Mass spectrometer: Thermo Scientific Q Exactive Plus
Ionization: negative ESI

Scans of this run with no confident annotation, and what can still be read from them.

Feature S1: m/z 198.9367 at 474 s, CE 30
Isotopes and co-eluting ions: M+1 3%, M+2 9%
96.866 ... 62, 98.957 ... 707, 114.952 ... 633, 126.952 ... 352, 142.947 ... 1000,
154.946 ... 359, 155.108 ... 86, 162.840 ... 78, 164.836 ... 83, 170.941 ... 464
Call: Reads as inorganic or metal-containing ion.

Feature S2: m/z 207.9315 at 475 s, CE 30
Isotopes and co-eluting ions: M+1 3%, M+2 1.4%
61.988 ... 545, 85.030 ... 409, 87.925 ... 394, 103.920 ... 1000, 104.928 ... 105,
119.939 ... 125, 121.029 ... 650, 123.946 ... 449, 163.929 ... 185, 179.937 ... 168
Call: Reads as inorganic or metal-containing ion.

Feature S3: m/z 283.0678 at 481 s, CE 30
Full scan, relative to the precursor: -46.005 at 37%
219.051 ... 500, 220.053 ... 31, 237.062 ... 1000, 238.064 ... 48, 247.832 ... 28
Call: Precursor loses CH2O2 to 237.062, CH2O2 + H2O to 219.051. Formula candidates: C9H15O10-, score 0.89. If C9H15O10-: fragment formulas: 237.062 C8H13O8-, 219.051 C8H11O7-. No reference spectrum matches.

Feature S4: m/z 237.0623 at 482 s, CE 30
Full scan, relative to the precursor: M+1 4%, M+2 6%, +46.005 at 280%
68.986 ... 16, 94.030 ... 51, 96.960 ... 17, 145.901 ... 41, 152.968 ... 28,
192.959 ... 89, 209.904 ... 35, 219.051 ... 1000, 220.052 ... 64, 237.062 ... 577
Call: Precursor loses H2O to 219.051. Formula candidates: C8H13O8-, score 0.77; C9H9N4O4-, score 0.14. Top candidate: [M-H]- of C8H14O8. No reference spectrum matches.

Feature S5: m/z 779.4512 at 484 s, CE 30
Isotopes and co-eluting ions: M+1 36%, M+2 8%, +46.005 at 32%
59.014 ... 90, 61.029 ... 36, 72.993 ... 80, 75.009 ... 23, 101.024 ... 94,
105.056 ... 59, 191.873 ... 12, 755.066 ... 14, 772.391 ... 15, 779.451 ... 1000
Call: No formula scored well. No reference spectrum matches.

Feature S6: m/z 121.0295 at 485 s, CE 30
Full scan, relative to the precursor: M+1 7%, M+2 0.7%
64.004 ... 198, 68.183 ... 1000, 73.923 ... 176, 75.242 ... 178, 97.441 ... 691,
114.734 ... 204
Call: The ion is C7H5O2-. May be an in-source fragment. Much of the strong signal is not assigned to this ion.

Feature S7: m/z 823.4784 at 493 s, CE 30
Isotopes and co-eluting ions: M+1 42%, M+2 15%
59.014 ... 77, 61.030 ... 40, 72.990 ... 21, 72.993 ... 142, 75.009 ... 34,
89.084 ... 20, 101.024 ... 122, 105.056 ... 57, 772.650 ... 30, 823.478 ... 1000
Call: No formula scored well. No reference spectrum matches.

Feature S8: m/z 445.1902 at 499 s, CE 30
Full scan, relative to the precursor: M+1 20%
68.023 ... 37, 68.028 ... 22, 75.100 ... 10, 96.960 ... 512 "HO4S-", 203.893 ... 9,
275.921 ... 11, 297.144 ... 11, 400.357 ... 11, 445.190 ... 1000 "C21H33O8S- (precursor)"
Call: Likely formula C21H34O8S ([M-H]-, ion C21H33O8S-). Class: Steroids and steroid derivatives. A better scan would help confirm this.
Possible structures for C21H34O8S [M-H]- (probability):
  CC12CCC(O)CC1CCC1C2C(OS(=O)(=O)O)CC2(C)C1CCC2(O)C(=O)CO (in silico), p=6%
  Ptilosteroid A, C=CC1C(O)C(O)C2C3CCC4C(O)C(O)C(OS(=O)(=O)O)CC4(C)C3CCC12C, p=4%
  CC12CCC(OS(=O)(=O)O)CC1CCC1C2C(O)CC2(C)C1CCC2(O)C(=O)CO (in silico), p=3%
  something else, p=87%

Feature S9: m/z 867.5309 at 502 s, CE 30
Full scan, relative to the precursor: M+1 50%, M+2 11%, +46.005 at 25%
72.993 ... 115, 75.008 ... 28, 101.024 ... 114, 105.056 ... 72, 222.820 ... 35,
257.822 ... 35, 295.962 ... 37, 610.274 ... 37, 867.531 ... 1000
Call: No formula scored well. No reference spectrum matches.

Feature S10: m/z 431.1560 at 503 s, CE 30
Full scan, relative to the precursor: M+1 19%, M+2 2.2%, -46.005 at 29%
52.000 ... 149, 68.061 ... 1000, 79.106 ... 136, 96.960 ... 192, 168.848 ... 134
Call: Ion formula probably C19H27O11-. Much of the strong signal is not assigned to this ion.

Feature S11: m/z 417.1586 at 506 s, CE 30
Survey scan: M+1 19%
79.957 ... 107, 80.965 ... 338 "HO3S-", 96.960 ... 23 "HO4S-", 150.069 ... 47 "C9H10O2-•", 157.087 ... 152 "C8H13O3-",
162.069 ... 45 "C10H10O2-•", 177.092 ... 70 "C11H13O2-", 179.108 ... 95 "C11H15O2-", 337.202 ... 129 "C19H29O5- loss of SO3", 417.158 ... 1000 "C19H29O8S- (precursor)"
Call: Likely formula C19H30O8S ([M-H]-, ion C19H29O8S-).

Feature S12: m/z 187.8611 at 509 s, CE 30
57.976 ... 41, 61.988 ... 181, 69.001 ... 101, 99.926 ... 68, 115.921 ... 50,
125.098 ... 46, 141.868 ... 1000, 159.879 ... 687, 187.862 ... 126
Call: Reads as inorganic or metal-containing ion.

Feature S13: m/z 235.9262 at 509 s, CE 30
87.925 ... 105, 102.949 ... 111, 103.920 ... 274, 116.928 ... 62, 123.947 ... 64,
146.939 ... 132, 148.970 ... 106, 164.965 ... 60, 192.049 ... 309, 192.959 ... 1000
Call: Reads as inorganic or metal-containing ion.

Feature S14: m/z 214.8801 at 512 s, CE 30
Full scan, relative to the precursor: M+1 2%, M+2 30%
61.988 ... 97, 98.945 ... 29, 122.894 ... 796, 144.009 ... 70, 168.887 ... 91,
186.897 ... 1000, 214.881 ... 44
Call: Reads as inorganic or metal-containing ion.

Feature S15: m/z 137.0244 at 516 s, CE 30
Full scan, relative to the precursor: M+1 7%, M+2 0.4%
54.466 ... 39, 90.735 ... 39, 91.652 ... 39, 93.035 ... 1000 "C6H5O- loss of CO2", 106.494 ... 49,
119.206 ... 39, 122.173 ... 41, 137.024 ... 409 "C7H5O3- (precursor)"
Call: Likely formula C7H6O3 ([M-H]-, ion C7H5O3-). A better scan would help confirm this.
Possible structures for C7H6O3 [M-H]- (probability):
  Salicylic acid, O=C(O)c1ccccc1O, p=32%
  4-Hydroxybenzoic acid, O=C(O)c1ccc(O)cc1, p=6%
  3-hydroxybenzoic acid, O=C(O)c1cccc(O)c1, p=5%
  something else, p=57%

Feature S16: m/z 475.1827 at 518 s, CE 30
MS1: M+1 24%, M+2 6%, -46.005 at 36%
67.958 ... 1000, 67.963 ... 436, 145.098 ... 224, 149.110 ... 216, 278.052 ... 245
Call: The ion is C21H31O12-. This ion alone may not settle the call. Much of the strong signal is not assigned to this ion.

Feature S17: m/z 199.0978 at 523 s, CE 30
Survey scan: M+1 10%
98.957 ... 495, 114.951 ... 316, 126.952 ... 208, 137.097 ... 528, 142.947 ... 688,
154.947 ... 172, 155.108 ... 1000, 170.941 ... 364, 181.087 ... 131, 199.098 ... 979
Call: Likely formula C10H16O4 ([M-H]-, ion C10H15O4-).

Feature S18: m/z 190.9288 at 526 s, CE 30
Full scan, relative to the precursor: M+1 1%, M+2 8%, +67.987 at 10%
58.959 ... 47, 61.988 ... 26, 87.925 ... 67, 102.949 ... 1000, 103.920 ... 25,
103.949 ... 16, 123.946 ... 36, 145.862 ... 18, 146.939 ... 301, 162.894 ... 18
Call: Reads as inorganic or metal-containing ion.

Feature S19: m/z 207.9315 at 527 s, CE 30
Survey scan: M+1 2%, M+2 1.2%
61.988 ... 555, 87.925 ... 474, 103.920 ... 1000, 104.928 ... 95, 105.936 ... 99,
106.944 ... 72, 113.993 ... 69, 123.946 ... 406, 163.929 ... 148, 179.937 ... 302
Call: Reads as inorganic or metal-containing ion.

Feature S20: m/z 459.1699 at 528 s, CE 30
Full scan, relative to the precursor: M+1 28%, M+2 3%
51.021 ... 66, 73.060 ... 19, 96.960 ... 443 "HO4S-", 113.025 ... 18, 121.030 ... 92 "C7H5O2-",
259.796 ... 19, 361.202 ... 71 "C21H29O5- loss of H2O4S", 397.169 ... 699 "C20H29O6S- loss of CH2O3", 398.171 ... 64, 459.169 ... 1000 "C21H31O9S- (precursor)"
Call: Likely formula C21H32O9S ([M-H]-, ion C21H31O9S-).

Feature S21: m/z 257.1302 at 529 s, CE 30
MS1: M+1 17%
97.017 ... 37 "C4H3NO2-•", 124.077 ... 319 "C7H10NO- loss of C8H7NO", 134.097 ... 59 "C9H12N- loss of C6H5NO2", 195.139 ... 77, 213.149 ... 57,
214.124 ... 34 "C14H16NO- loss of HNCO", 221.842 ... 35, 228.091 ... 93 "C13H12N2O2-•", 242.107 ... 130 "C14H14N2O2-•", 257.130 ... 1000 "C15H17N2O2- (precursor)"
Call: Likely formula C15H18N2O2 ([M-H]-, ion C15H17N2O2-).

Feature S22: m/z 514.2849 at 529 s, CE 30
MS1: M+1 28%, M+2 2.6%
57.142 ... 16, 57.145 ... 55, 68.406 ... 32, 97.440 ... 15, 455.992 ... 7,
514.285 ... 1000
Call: Ion formula probably C26H44NO7S-. A better scan would help confirm this.

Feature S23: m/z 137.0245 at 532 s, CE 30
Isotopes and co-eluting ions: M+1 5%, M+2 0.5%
75.314 ... 155, 75.486 ... 141, 93.034 ... 1000 "C6H5O- loss of CO2", 137.024 ... 389 "C7H5O3- (precursor)"
Call: Ion formula probably C7H5O3-. May be an in-source fragment.

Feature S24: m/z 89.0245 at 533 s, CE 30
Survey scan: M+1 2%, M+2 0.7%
59.014 ... 36 "C2H3O2- loss of CH2O", 60.805 ... 21, 70.307 ... 34, 71.014 ... 23 "C3H3O2- loss of H2O", 89.024 ... 1000 "C3H5O3- (precursor)"
Call: Tentatively Glyceraldehyde, O=CC(O)CO or a related isomer (C3H6O3, [M-H]-).
Possible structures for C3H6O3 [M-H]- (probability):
  Lactic acid, CC(O)C(=O)O, p=30%
  Glyceraldehyde, O=CC(O)CO, p=23%
  something else, p=47%

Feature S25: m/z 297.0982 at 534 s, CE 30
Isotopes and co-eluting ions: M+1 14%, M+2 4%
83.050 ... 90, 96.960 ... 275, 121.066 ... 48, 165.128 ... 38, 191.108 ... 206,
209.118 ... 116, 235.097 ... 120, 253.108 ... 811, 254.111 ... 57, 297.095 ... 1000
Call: Precursor loses CO2 to 253.108. No formula scored well. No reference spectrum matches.

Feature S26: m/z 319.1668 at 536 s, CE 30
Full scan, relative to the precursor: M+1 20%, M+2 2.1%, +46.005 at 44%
112.040 ... 82 "C5H6NO2-", 120.082 ... 214 "C8H10N- loss of C9H13NO4", 124.077 ... 932 "C7H10NO- loss of C10H13NO3", 134.098 ... 233 "C9H12N- loss of C8H11NO4", 138.056 ... 124 "C7H8NO2- loss of C10H15NO2",
255.151 ... 88 "C16H19N2O- loss of CH2O2 + H2O", 257.166 ... 1000 "C16H21N2O- loss of CH2O3", 258.170 ... 93, 275.090 ... 185, 289.157 ... 128
Call: Ion formula probably C17H23N2O4-.

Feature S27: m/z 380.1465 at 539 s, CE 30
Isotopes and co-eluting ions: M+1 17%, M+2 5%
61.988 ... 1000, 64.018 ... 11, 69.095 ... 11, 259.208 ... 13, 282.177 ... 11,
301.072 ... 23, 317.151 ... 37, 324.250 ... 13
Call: Ion formula probably C17H22N3O7-. A better scan would help confirm this.

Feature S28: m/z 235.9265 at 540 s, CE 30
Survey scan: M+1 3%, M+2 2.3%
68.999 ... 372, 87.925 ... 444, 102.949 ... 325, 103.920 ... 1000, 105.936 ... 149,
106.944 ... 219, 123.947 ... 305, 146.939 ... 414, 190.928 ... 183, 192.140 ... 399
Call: Reads as inorganic or metal-containing ion.

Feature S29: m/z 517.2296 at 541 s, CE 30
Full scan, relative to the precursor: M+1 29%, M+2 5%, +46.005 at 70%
59.014 ... 56 "C2H3O2-", 61.029 ... 21, 105.056 ... 26, 121.030 ... 1000 "C7H5O2-", 122.033 ... 20,
192.248 ... 19, 235.190 ... 20, 312.894 ... 20, 357.014 ... 20, 517.230 ... 799 "C24H37O12- (precursor)"
Call: Ion formula probably C24H37O12-.
Possible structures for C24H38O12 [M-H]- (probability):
  O=C(O)c1ccc(C(=O)OCCOCCOCCOCCOCCOCCOCCOCCO)cc1 (in silico), p=8%
  O=C(O)c1cccc(C(=O)OCCOCCOCCOCCOCCOCCOCCOCCO)c1 (in silico), p=3%
  O=C(O)OCCOCCOCCOCCOCCOCCOCCOCCOC(=O)c1ccccc1 (in silico), p=3%
  something else, p=86%

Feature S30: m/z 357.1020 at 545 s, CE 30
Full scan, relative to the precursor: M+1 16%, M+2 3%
79.957 ... 516, 80.965 ... 48 "HO3S-", 99.045 ... 9, 150.069 ... 9, 163.077 ... 36 "C10H11O2- loss of C6H10O5S",
233.155 ... 78 "C15H21O2- loss of CO5S", 243.033 ... 73 "C10H11O5S- loss of C6H10O2", 277.145 ... 16, 335.986 ... 9, 357.102 ... 1000 "C16H21O7S- (precursor)"
Call: Tentatively Cc1c(C)c2c(c(C)c1OS(=O)(=O)O)CCC(C)(CCC(=O)O)O2 (C16H22O7S, [M-H]-).
Possible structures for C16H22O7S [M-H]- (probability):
  Cc1c(C)c2c(c(C)c1OS(=O)(=O)O)CCC(C)(CCC(=O)O)O2, p=68%
  Cc1c(C)c(OS(=O)(=O)O)c(C)c(CCC2(C)CCC(=O)O2)c1O, p=9%
  something else, p=23%

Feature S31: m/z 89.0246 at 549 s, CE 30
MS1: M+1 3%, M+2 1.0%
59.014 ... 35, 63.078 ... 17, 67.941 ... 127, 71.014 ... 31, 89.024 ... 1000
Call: The ion is C3H5O3-.

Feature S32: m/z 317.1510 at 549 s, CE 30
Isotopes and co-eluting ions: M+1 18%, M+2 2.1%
120.082 ... 224 "C8H10N- loss of C9H11NO4", 124.077 ... 81 "C7H10NO- loss of C10H11NO3", 148.077 ... 215 "C9H10NO- loss of C8H11NO3", 160.064 ... 72 "C9H8N2O-•", 164.071 ... 49 "C9H10NO2- loss of C8H11NO2",
193.074 ... 144 "C10H11NO3-•", 225.065 ... 54, 229.134 ... 91 "C14H17N2O- loss of C3H4O3", 255.114 ... 132 "C15H15N2O2- loss of C2H6O2", 317.151 ... 1000 "C17H21N2O4- (precursor)"
Call: Ion formula probably C17H21N2O4-.

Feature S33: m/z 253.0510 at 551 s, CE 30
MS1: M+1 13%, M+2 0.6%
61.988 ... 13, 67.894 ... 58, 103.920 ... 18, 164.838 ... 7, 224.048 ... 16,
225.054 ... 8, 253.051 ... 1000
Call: Ion formula probably C15H9O4-.

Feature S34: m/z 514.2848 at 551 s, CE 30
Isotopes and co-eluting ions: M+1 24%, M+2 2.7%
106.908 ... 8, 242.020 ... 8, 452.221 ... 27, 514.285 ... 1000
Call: Ion formula probably C26H44NO7S-. A better scan would help confirm this.
